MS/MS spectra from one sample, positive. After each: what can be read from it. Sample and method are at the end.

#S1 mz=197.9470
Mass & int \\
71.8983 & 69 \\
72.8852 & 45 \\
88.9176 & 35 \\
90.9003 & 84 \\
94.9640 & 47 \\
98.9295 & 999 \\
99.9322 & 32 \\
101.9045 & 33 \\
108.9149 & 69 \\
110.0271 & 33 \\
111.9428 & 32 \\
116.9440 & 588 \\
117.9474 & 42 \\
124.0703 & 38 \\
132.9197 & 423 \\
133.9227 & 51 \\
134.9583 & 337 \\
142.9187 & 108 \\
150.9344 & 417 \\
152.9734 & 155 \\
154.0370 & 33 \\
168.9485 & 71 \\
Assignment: Likely inorganic or metal-containing ion. Observed at 3.7 min.

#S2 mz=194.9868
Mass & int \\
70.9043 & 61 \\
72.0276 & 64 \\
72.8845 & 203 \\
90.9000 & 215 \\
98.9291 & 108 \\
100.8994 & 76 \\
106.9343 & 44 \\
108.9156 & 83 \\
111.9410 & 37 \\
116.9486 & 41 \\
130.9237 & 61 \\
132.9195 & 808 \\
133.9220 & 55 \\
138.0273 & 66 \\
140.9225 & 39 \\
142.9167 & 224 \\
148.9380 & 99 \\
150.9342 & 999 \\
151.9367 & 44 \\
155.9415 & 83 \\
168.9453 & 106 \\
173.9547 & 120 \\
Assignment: Likely inorganic or metal-containing ion. Observed at 1.2 min.

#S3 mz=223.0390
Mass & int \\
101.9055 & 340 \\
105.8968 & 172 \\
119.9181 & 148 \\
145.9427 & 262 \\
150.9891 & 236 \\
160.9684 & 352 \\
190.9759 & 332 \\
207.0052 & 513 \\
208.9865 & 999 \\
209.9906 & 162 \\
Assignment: Likely inorganic or metal-containing ion. Observed at 4.8 min.

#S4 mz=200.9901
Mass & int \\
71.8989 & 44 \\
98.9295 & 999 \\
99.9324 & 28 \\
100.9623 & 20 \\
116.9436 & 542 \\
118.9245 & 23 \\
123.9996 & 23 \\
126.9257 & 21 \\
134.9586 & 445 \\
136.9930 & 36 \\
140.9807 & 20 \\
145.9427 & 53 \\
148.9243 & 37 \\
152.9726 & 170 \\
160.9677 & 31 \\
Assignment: Likely inorganic or metal-containing ion. Observed at 0.4 min.

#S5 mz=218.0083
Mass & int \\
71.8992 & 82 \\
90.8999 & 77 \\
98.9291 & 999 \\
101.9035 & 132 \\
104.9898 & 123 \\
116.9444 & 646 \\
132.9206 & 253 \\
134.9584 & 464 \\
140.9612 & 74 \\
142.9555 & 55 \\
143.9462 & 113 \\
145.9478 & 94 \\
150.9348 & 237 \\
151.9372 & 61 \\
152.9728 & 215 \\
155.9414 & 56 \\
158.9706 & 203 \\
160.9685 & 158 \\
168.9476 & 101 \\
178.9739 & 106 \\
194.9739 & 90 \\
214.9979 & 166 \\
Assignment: Likely inorganic or metal-containing ion. Observed at 3.0 min.

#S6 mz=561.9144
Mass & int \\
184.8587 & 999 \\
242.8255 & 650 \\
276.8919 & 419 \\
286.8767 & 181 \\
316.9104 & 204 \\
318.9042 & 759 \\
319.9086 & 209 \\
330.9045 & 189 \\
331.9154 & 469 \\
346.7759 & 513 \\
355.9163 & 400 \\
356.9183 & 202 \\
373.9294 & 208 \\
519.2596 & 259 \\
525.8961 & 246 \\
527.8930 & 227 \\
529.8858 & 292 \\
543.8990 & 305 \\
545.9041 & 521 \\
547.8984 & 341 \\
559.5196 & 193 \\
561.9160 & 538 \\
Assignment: Likely inorganic or metal-containing ion. Observed at 9.3 min.

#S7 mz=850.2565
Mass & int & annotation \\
149.0090 & 59 & C4H5O6+ \\
167.0233 & 77 &  \\
223.0386 & 190 &  \\
224.0416 & 60 &  \\
225.0192 & 93 &  \\
284.9918 & 123 &  \\
297.0649 & 90 &  \\
299.0460 & 320 &  \\
300.0441 & 103 &  \\
355.0566 & 999 &  \\
356.0565 & 317 &  \\
357.0572 & 195 &  \\
359.0162 & 359 &  \\
360.0182 & 88 &  \\
361.0160 & 65 &  \\
371.0891 & 373 & C23H15O5+ \\
372.0916 & 121 &  \\
373.0833 & 104 &  \\
429.0787 & 203 &  \\
430.0802 & 99 &  \\
445.1138 & 129 & C22H21O10+ \\
685.4384 & 158 &  \\
Assignment: Tentative composition C42H44NO18+. Another ion of the same compound would help confirm this. Observed at 7.6 min.

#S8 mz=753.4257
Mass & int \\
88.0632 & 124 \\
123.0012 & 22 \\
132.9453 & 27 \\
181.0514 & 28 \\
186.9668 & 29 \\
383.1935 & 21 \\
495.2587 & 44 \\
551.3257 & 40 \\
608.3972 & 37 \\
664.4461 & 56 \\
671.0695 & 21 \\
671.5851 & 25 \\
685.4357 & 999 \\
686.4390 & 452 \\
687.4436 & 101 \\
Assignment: Candidate ion formulas, none certain: C45H61N4O2S2+ (87% of fragment height). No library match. Observed at 8.5 min.

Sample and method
Instrument: impact HD
Study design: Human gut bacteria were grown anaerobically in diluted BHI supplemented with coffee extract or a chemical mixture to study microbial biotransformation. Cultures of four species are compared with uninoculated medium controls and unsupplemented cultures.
Run type: blank
Project: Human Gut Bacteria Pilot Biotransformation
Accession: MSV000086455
